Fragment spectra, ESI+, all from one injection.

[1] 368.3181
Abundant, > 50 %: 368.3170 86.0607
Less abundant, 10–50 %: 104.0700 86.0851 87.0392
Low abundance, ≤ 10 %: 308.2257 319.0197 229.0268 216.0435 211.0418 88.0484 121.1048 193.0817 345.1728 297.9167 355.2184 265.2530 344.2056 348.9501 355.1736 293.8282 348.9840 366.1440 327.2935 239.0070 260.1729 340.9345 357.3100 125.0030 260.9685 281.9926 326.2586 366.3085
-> C22H42NO3+; most likely C22H41NO3 as [M+H]+. No structure assigned. Eluted at 6.1 min.

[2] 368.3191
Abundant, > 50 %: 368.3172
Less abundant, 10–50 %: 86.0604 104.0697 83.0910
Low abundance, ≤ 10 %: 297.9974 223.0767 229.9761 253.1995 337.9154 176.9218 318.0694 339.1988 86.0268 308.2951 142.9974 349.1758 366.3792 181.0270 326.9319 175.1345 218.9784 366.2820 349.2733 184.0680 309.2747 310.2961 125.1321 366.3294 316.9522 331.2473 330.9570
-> The ion is C22H42NO3+. This scan alone may not settle the call. Eluted at 6.1 min.

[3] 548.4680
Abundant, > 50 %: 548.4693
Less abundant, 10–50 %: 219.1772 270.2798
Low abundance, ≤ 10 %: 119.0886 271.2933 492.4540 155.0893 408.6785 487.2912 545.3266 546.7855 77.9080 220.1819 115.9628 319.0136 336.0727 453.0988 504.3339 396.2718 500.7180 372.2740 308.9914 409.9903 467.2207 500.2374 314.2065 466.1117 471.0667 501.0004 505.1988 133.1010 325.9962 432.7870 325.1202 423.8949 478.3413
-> Ion formula probably C34H62NO4+. Eluted at 6.1 min.

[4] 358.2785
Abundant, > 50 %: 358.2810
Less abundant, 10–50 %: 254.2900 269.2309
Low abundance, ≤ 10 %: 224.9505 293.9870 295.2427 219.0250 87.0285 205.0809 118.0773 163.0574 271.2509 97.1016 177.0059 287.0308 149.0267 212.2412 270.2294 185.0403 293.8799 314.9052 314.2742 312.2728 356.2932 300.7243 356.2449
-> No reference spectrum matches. No confident formula. Neutral losses: CH2O2 to 312.2728. By mass alone: 97.1016 C7H13+. Eluted at 6.1 min.

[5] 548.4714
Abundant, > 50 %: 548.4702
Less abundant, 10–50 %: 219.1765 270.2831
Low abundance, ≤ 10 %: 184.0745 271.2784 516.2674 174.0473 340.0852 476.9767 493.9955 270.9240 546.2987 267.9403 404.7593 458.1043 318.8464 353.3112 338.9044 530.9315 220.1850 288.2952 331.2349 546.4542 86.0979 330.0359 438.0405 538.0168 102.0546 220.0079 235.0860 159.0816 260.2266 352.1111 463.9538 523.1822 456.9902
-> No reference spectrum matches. Ranked ion formulas (unconfirmed): C34H62NO4+, score 0.25. By mass alone: 102.0546 C4H8NO2+, 86.0979 C5H12N+. Eluted at 6.2 min.

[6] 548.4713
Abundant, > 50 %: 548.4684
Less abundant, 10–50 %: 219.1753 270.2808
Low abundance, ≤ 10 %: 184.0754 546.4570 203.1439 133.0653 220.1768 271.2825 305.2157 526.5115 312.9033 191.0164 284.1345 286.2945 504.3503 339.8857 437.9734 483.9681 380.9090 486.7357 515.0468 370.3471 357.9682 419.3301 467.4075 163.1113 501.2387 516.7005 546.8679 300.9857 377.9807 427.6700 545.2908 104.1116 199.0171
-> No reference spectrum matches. Ranked ion formulas (unconfirmed): C31H66NO4S+, score 0.12. Eluted at 6.2 min.

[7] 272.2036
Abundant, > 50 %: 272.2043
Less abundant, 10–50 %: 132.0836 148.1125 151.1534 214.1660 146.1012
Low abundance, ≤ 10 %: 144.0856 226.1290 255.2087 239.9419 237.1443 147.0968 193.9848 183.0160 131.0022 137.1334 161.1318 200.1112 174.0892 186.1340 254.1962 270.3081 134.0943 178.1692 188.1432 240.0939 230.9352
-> Ion formula probably C18H26NO+. This scan alone may not settle the call. Eluted at 6.2 min.

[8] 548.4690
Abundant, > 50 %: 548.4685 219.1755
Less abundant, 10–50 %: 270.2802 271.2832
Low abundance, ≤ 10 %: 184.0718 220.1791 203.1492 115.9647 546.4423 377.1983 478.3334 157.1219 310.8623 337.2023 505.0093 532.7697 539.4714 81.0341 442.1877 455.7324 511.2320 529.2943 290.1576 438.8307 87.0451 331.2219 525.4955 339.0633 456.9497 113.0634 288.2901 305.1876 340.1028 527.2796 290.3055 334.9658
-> Ion formula probably C34H62NO4+. Estimated probability 0.54. Eluted at 6.2 min.
Peaks:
548.4685 C34H62NO4+ precursor
270.2802 C17H36NO+
219.1755 C15H23O+

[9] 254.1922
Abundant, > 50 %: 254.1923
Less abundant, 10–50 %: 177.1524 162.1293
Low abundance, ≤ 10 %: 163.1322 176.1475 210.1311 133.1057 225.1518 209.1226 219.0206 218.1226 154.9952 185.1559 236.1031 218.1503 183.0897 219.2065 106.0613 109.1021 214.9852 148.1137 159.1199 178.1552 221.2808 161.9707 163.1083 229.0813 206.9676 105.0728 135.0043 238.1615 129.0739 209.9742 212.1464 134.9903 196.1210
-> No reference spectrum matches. No confident formula. Neutral losses: C6H6 to 176.1475. By mass alone: 162.1293 C11H16N+, 148.1137 C10H14N+, 109.1021 C8H13+. Eluted at 6.2 min.

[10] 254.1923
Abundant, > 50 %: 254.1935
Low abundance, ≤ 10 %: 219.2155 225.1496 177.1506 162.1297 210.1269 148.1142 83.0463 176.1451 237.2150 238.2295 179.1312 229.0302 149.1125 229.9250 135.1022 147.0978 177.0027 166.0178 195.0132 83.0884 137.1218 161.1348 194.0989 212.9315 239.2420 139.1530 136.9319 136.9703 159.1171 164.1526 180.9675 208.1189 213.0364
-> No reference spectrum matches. No confident formula. Neutral losses: C6H6 to 176.1451. By mass alone: 162.1297 C11H16N+, 161.1348 C12H17+, 148.1142 C10H14N+. Eluted at 6.3 min.

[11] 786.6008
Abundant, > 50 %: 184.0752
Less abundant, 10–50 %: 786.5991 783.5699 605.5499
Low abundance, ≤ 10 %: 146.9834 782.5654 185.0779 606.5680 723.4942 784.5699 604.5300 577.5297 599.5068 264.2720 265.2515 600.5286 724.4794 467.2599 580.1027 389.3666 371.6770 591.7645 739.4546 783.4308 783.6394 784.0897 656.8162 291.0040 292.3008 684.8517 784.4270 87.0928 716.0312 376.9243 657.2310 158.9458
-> Ion formula probably C44H85NO8P+. Likely class: Glycerophospholipids. Estimated probability 0.88. Eluted at 6.3 min.
Peaks:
786.5991 C44H85NO8P+ precursor
184.0752 C5H15NO4P+

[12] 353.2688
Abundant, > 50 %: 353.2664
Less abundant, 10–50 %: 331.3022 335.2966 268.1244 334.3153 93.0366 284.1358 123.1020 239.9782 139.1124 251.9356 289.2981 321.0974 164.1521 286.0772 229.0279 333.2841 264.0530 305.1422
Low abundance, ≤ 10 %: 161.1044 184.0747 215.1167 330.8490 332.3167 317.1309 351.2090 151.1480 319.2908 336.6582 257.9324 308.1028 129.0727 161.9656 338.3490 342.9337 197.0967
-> Ion formula probably C19H38NaO4+. Another ion of the same compound would help confirm this. Some main peaks are unassigned, so the spectrum may be mixed. Eluted at 6.4 min.

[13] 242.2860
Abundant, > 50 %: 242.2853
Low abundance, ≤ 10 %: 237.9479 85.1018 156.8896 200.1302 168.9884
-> Ion formula probably C16H36N+. Eluted at 6.4 min.

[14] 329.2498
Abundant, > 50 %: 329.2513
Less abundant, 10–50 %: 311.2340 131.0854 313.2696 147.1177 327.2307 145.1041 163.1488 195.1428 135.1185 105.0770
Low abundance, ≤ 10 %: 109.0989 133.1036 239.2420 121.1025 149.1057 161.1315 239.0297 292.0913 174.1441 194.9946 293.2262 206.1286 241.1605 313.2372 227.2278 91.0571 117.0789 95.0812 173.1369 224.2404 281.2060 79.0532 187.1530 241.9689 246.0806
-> Ion formula probably C22H33O2+. Eluted at 6.4 min.

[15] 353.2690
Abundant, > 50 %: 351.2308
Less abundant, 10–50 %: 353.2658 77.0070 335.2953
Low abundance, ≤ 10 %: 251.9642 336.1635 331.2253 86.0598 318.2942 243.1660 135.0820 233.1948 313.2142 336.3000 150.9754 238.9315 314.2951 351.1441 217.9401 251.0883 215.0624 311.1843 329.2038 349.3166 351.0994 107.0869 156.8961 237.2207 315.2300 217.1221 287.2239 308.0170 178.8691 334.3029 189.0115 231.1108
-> Ion formula probably C19H38NaO4+. Another ion of the same compound would help confirm this. Some main peaks are unassigned, so the spectrum may be mixed. Eluted at 6.4 min.

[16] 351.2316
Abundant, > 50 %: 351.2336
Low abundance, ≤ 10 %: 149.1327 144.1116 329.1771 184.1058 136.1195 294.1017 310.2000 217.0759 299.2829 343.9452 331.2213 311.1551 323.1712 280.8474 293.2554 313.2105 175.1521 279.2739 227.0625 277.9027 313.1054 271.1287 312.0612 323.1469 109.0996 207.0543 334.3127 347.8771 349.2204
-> The ion is C22H32NaO2+. Another ion of the same compound would help confirm this. Eluted at 6.5 min.

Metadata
Sample origin: Mus musculus
Mass spectrometer: Bruker impact HD (Q-TOF)
Material: maternal brain
Time: embryonic day 17.5
Study: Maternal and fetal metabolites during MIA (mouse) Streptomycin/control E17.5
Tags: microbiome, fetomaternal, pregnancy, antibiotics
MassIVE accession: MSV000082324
